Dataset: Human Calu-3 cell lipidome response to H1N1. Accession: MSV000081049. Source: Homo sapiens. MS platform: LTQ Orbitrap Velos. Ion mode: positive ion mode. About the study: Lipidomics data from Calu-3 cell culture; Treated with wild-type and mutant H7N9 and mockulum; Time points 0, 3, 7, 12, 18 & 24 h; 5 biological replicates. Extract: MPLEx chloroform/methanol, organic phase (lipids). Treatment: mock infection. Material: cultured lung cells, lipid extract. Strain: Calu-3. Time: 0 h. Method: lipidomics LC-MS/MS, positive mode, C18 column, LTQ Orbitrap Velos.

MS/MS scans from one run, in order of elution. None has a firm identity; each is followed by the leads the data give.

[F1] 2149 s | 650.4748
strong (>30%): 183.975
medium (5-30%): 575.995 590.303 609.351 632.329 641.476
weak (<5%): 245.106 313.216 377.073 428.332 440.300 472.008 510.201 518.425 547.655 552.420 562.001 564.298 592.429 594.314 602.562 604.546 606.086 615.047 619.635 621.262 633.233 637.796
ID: Best ion formula, uncertain: C34H69NO8P+. This scan alone may not settle the call. Much of the strong signal is not assigned to this ion.

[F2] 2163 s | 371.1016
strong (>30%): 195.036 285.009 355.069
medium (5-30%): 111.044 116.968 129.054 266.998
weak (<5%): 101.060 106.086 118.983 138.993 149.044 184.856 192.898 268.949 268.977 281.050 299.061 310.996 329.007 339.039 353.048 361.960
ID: Likely siloxane background ion. Confidence 0.95.

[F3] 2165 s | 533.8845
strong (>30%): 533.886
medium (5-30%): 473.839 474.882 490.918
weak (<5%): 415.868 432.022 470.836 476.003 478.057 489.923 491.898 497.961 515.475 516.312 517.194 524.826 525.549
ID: Likely inorganic or metal-containing ion. Confidence 0.65.

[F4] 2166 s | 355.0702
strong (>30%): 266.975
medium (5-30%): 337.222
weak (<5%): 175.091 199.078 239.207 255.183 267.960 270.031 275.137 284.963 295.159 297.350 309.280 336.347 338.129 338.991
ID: Likely siloxane background ion. This scan alone may not settle the call. Confidence 0.93.

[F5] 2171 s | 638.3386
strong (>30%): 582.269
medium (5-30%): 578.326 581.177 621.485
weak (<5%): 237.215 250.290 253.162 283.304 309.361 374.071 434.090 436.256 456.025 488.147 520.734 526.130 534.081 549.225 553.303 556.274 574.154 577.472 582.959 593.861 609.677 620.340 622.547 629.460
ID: Best ion formula, uncertain: C33H54NO7P2+. Another ion of the same compound would help confirm this.

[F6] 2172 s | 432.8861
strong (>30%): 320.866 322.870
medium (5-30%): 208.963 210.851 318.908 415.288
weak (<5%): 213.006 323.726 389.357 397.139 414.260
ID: Likely inorganic or metal-containing ion. This scan alone may not settle the call. Confidence 0.78.

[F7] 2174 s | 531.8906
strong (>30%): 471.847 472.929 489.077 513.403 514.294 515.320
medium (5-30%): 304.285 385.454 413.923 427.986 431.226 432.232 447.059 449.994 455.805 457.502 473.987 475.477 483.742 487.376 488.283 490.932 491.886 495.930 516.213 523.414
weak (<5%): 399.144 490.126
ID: Likely inorganic or metal-containing ion. This scan alone may not settle the call. Confidence 0.78.

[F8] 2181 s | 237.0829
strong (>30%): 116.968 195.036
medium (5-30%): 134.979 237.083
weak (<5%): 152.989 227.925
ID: Likely calcium adduct ion: CaC8H21O3S+. Confidence 0.93.

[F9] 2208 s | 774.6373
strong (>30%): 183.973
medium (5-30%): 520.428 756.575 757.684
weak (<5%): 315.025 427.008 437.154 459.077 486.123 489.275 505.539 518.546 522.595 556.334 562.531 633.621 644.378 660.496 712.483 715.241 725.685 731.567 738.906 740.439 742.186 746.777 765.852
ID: Best ion formula, uncertain: C44H89NO7P+. Much of the strong signal is not assigned to this ion.

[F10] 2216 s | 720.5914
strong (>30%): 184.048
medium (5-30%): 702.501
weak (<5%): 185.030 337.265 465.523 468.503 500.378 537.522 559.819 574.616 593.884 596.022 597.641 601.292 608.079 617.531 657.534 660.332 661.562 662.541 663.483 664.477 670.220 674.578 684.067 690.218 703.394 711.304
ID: Best ion formula, uncertain: C40H83NO7P+.

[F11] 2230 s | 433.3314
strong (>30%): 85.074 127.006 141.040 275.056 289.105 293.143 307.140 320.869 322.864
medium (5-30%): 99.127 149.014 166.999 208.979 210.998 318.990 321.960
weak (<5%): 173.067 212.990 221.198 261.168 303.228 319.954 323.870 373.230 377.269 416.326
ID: Best ion formula, uncertain: C27H45O4+. This scan alone may not settle the call. Much of the strong signal is not assigned to this ion.

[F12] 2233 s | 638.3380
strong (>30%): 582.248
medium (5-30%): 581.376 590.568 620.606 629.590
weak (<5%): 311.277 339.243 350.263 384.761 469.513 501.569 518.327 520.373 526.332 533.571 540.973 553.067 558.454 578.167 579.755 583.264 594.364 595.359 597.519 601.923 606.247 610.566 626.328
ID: Best ion formula, uncertain: C33H54NO7P2+. Another ion of the same compound would help confirm this. Much of the strong signal is not assigned to this ion.

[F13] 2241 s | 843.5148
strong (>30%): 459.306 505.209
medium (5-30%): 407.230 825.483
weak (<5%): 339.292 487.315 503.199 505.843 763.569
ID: Best ion formula, uncertain: C46H77NaO10P+. This scan alone may not settle the call.

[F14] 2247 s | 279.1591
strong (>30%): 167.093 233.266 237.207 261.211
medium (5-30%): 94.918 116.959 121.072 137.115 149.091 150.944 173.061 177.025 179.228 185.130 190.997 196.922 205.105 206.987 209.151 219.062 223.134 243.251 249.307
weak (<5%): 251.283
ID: The ion is C16H23O4+. This scan alone may not settle the call.

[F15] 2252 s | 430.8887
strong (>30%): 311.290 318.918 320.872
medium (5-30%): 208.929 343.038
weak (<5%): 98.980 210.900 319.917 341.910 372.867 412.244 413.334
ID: Likely inorganic or metal-containing ion. Confidence 0.80.

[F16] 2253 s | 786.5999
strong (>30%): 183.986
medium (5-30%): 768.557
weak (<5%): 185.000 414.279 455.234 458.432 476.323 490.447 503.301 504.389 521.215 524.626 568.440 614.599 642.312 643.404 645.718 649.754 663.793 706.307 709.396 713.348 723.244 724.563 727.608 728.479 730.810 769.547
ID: Best ion formula, uncertain: C44H85NO8P+.

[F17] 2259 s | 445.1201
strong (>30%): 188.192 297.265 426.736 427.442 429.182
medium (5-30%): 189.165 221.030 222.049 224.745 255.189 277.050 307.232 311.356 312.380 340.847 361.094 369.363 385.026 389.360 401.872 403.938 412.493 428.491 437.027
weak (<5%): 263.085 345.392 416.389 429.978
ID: Likely metal adduct ion. This scan alone may not settle the call. Confidence 0.94.

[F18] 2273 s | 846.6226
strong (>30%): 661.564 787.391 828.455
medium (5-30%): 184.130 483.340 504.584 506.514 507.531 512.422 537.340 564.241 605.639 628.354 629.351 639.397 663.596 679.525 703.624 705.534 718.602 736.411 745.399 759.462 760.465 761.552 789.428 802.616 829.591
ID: Best ion formula, uncertain: C46H86NO12+. The selected precursor is its M+2 isotope peak.

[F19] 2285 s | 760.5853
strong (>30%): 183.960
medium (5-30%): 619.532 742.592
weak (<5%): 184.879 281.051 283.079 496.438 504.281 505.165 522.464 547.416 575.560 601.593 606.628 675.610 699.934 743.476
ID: The ion is C42H83NO8P+. This scan alone may not settle the call. Much of the strong signal is not assigned to this ion.
